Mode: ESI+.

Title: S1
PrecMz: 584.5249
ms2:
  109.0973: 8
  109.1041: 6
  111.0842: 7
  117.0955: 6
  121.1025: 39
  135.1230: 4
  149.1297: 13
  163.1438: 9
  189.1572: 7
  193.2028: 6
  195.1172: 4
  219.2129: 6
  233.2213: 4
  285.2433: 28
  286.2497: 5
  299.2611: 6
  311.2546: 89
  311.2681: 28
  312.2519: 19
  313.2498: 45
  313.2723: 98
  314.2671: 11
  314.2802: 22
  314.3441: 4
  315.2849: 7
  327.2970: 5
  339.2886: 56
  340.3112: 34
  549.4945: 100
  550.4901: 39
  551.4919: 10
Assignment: Composition C35H70NO5+; not identified further. Eluted at 5.1 min. Energy setting: 20.

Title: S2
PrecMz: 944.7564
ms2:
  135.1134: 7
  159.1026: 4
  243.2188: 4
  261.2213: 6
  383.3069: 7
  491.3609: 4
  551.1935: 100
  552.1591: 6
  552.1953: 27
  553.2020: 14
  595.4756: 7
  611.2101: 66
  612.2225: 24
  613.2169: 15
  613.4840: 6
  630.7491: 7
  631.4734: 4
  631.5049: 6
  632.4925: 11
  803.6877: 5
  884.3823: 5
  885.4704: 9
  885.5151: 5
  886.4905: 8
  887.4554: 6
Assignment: Ion formula probably C57H102NO9+. A better scan would help confirm this. Some main peaks are unassigned, so the spectrum may be mixed. Eluted at 5.1 min. Energy setting: 20.

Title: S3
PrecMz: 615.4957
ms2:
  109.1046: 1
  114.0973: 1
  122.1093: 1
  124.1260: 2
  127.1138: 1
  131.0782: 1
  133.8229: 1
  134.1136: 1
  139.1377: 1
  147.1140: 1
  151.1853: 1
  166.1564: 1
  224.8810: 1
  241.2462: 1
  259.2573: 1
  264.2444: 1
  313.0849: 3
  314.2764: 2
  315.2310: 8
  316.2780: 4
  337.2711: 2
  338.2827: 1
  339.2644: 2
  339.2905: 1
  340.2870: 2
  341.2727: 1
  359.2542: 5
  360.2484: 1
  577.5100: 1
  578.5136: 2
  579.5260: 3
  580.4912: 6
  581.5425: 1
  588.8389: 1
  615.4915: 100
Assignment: Composition C37H68NaO5+; not identified further. Another ion of the same compound would help confirm this. Eluted at 5.2 min. Energy setting: 20.

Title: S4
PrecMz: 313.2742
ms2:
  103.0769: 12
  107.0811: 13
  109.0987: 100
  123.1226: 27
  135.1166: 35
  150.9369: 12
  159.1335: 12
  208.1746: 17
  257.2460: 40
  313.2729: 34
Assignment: Composition C19H37O3+; not identified further. Possibly formed in the source. Some main peaks are unassigned, so the spectrum may be mixed. Eluted at 5.2 min. Energy setting: 20.

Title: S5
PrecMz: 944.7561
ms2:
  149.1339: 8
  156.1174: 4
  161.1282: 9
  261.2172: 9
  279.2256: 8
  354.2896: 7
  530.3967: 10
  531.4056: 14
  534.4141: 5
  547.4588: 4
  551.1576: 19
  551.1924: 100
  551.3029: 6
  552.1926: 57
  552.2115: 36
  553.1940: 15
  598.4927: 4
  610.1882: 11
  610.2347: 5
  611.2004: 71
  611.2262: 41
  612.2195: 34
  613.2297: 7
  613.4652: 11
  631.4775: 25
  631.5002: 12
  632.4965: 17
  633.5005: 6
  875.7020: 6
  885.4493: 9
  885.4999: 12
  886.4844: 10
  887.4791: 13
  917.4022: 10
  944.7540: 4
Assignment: Ion formula probably C57H102NO9+. A better scan would help confirm this. Some main peaks are unassigned, so the spectrum may be mixed. Eluted at 5.1 min. Energy setting: 20.

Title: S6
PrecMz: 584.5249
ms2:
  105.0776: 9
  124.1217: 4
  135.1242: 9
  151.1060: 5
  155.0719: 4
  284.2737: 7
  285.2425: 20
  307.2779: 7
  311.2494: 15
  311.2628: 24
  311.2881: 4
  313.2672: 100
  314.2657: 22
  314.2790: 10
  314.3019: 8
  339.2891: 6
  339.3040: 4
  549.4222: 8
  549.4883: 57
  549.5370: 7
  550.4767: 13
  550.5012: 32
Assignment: Composition C35H70NO5+; not identified further. Some main peaks are unassigned, so the spectrum may be mixed. Eluted at 5.2 min. Energy setting: 20.

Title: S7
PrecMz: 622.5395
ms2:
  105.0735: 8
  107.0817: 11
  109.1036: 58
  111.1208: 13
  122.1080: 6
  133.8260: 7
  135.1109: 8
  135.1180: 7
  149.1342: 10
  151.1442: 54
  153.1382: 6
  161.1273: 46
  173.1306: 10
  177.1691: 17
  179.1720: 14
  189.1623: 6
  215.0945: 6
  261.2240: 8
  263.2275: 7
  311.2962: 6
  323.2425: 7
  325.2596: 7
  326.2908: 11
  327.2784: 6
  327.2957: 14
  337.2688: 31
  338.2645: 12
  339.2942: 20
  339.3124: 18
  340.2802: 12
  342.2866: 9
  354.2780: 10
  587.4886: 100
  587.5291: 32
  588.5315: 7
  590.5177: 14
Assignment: Ion formula probably C38H72NO5+. Some main peaks are unassigned, so the spectrum may be mixed. Eluted at 5.2 min. Energy setting: 20.

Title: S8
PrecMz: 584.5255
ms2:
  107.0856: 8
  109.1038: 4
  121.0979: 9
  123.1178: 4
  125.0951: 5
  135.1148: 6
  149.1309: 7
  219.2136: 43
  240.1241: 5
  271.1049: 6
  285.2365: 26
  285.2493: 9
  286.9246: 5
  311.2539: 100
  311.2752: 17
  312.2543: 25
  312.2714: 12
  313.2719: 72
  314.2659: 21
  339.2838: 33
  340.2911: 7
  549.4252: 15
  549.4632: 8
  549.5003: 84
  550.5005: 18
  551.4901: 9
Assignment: Ion formula probably C35H70NO5+. Some main peaks are unassigned, so the spectrum may be mixed. Eluted at 5.1 min. Energy setting: 20.

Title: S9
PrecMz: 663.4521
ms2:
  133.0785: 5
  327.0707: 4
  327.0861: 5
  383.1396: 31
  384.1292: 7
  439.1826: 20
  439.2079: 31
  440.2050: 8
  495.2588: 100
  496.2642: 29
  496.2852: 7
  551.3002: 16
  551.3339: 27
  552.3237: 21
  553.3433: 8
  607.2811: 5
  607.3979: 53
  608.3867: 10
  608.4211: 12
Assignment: Composition C42H64O4P+; not identified further. A better scan would help confirm this. Some main peaks are unassigned, so the spectrum may be mixed. Eluted at 5.2 min. Energy setting: 20.

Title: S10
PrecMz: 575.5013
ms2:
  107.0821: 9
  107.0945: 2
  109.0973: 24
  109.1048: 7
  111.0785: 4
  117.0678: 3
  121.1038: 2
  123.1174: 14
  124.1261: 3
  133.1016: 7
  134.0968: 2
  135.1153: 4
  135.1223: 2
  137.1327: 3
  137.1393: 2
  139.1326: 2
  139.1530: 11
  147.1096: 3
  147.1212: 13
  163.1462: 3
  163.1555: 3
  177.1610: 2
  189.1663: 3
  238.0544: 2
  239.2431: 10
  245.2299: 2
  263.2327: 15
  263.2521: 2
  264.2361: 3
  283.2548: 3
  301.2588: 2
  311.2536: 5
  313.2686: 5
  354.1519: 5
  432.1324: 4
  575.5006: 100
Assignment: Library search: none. No formula scored well. By mass alone: 163.1555 C6H19N4O+, 137.1327 C10H17+, 134.0968 C9H12N+, 133.1016 C10H13+, 123.1174 C9H15+. Eluted at 5.3 min. Energy setting: 20.

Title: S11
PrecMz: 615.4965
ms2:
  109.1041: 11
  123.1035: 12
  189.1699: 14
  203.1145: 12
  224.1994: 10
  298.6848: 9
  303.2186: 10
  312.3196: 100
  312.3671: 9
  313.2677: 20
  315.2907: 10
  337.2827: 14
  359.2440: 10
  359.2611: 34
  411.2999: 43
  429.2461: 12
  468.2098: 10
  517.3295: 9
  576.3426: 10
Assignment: Composition C37H68NaO5+; not identified further. Another ion of the same compound would help confirm this. Eluted at 5.2 min. Energy setting: 20.

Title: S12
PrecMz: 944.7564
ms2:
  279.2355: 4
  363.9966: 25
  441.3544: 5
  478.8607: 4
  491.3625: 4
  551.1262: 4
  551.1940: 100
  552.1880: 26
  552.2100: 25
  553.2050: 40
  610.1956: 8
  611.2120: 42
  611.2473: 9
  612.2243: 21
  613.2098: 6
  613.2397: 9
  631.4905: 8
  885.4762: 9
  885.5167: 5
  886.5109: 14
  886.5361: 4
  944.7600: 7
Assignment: Ion formula probably C57H102NO9+. A better scan would help confirm this. Some main peaks are unassigned, so the spectrum may be mixed. Eluted at 5.1 min. Energy setting: 20.

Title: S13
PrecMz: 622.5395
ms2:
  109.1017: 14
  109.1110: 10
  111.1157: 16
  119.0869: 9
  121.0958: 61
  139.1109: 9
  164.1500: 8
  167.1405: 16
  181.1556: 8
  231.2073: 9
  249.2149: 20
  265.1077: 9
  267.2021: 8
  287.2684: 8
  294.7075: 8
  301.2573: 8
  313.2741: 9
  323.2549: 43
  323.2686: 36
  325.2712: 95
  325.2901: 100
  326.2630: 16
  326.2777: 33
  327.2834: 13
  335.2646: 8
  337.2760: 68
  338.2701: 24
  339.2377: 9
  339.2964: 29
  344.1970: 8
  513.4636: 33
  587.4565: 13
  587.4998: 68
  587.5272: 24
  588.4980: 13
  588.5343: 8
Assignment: Composition C38H72NO5+; not identified further. Eluted at 5.2 min. Energy setting: 20.

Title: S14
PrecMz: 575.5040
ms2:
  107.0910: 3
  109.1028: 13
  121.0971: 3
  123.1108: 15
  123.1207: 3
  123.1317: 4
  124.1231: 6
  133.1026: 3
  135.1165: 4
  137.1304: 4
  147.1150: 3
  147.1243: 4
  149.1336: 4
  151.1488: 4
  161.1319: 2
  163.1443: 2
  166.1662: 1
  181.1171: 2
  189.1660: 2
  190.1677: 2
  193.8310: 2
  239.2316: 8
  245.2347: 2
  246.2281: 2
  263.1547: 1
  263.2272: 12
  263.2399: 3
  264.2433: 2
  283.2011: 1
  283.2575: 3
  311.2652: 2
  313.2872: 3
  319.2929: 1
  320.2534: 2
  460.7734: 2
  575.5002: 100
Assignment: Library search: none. No formula scored well. By mass alone: 151.1488 C11H19+, 149.1336 C11H17+, 147.1243 C5H15N4O+, 135.1165 C10H15+. Eluted at 5.2 min. Energy setting: 20.

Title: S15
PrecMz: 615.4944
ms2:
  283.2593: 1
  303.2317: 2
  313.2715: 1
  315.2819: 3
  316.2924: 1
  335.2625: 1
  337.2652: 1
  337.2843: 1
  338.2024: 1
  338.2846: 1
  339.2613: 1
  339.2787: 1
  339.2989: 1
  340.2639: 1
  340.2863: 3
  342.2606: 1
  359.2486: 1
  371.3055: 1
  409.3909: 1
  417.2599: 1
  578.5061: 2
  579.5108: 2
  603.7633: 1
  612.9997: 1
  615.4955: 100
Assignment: Composition C37H68NaO5+; not identified further. Another ion of the same compound would help confirm this. Eluted at 5.2 min. Energy setting: 20.

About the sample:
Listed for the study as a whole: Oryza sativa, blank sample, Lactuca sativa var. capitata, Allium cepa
MS platform: Waters Xevo G2 Q-Tof
This injection: organism: Cucurbita maxima; tissue: seed
Title: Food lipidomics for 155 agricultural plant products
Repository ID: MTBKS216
